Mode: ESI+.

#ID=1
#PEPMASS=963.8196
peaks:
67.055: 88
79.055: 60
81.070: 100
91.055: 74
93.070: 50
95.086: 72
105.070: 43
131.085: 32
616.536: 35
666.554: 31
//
Tentative composition C62H108NO6+. Elutes at 957 s. Collision energy 40.

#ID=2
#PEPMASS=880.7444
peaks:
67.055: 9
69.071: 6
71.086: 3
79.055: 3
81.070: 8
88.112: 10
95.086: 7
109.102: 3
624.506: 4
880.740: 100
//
Ion formula C55H100NaO6+; adduct and structure open. Class: Glycerolipids. The selected precursor is its M+1 isotope peak. Elutes at 969 s. Collision energy 40.

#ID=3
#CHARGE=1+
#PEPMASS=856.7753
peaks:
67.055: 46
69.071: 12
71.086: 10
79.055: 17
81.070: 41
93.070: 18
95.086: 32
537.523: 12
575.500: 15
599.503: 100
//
Tentative composition C55H102NO5+. Elutes at 973 s. Collision energy 40.
Annotated peaks: 599.503: C39H67O4+ | 537.523: C35H69O3+ | 95.086: C7H11+ | 93.070: C7H9+ | 81.070: C6H9+ | 79.055: C6H7+ | 71.086: C5H11+ | 69.071: C5H9+ | 67.055: C5H7+

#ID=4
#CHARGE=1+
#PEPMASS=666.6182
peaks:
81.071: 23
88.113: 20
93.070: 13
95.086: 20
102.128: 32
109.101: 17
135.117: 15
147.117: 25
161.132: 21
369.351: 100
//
Tentative composition C45H80NO2+. Class: Steroids and steroid derivatives. Elutes at 976 s. Collision energy 40.
Annotated peaks: 369.351: C27H45+ | 161.132: C12H17+ | 147.117: C11H15+ | 135.117: C10H15+ | 109.101: C8H13+ | 95.086: C7H11+ | 93.070: C7H9+ | 81.071: C6H9+

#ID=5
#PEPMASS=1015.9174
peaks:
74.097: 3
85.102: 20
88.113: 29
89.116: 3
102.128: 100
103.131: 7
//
By mass alone: 102.128 C6H16N+, 88.113 C5H14N+, 85.102 C6H13+. Formula: undetermined. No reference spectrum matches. The spectrum may be mixed. Elutes at 1002 s. Collision energy 40.

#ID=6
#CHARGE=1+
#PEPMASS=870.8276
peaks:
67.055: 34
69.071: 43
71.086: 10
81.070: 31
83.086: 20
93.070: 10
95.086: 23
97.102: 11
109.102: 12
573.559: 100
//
Tentative composition C57H108NO4+. This ion alone may not settle the call. Elutes at 1010 s. Collision energy 40.
Annotated peaks: 573.559: C39H73O2+ | 109.102: C8H13+ | 97.102: C7H13+ | 95.086: C7H11+ | 93.070: C7H9+ | 83.086: C6H11+ | 81.070: C6H9+ | 71.086: C5H11+ | 69.071: C5H9+ | 67.055: C5H7+

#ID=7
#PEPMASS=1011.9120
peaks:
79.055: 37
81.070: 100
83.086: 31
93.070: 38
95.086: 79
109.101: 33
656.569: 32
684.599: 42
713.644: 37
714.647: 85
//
Tentative composition C64H119N2O6+. This ion alone may not settle the call. Elutes at 1013 s. Collision energy 40.
Annotated peaks: 684.599: C44H78NO4+ | 109.101: C8H13+ | 95.086: C7H11+ | 93.070: C7H9+ | 83.086: C6H11+ | 81.070: C6H9+ | 79.055: C6H7+

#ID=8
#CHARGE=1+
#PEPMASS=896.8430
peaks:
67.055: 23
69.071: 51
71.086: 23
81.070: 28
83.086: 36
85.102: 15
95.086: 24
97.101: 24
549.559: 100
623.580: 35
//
By mass alone: 97.101 C7H13+, 95.086 C7H11+, 85.102 C6H13+, 83.086 C6H11+, 81.070 C6H9+, 71.086 C5H11+, 69.071 C5H9+, 67.055 C5H7+. Formula: undetermined. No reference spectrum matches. Elutes at 1017 s. Collision energy 40.

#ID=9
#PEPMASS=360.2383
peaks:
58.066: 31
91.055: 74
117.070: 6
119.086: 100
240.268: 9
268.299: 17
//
Candidate ion formulas, none certain: C18H34NO6+, score 0.65. Assuming C18H34NO6+: main product ions: 119.086 C9H11+, 117.070 C9H9+, 91.055 C7H7+, 58.066 C3H8N+. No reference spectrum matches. The spectrum may be mixed. Elutes at 1022 s. Collision energy 40.

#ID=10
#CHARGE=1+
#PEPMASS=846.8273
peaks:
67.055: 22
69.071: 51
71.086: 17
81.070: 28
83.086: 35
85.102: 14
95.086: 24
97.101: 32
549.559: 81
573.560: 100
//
Tentative composition C55H108NO4+. This ion alone may not settle the call. Elutes at 1023 s. Collision energy 40.
Annotated peaks: 573.560: C39H73O2+ | 549.559: C37H73O2+ | 97.101: C7H13+ | 95.086: C7H11+ | 85.102: C6H13+ | 83.086: C6H11+ | 81.070: C6H9+ | 71.086: C5H11+ | 69.071: C5H9+ | 67.055: C5H7+

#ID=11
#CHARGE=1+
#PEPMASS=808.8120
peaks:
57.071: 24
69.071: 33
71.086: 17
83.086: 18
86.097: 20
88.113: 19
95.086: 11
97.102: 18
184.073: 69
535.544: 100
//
By mass alone: 97.102 C7H13+, 95.086 C7H11+, 88.113 C5H14N+, 86.097 C5H12N+, 83.086 C6H11+, 71.086 C5H11+, 69.071 C5H9+, 57.071 C4H9+. Formula: undetermined. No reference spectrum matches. Elutes at 1033 s. Collision energy 40.

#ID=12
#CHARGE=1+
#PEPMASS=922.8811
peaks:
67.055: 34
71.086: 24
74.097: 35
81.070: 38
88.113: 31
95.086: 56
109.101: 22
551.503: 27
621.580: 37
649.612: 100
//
Ion formula C58H116NO6+; adduct and structure open. Class: Glycerolipids. This scan alone may not settle the call. Elutes at 1035 s. Collision energy 40.
Annotated peaks: 649.612: C42H81O4+ | 621.580: C40H77O4+ | 551.503: C35H67O4+ | 109.101: C8H13+ | 95.086: C7H11+ | 81.070: C6H9+ | 71.086: C5H11+ | 67.055: C5H7+

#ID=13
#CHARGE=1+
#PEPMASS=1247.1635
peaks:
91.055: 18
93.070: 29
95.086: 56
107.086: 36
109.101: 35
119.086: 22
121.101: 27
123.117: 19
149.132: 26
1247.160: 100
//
Ion C90H149O+, likely [M+H]+ of C90H148O; structure open. The selected precursor is its M+1 isotope peak. Elutes at 1063 s. Collision energy 40.

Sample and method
Organism: Mus musculus
MS platform: Thermo Q Exactive Plus Orbitrap
Method: positive ion mode, reversed phase C18
Treatment: sham surgery (control)
Time: 2 weeks post-surgery
Material: heart
Genotype: Fgf21 floxed control (wild type)
Dataset: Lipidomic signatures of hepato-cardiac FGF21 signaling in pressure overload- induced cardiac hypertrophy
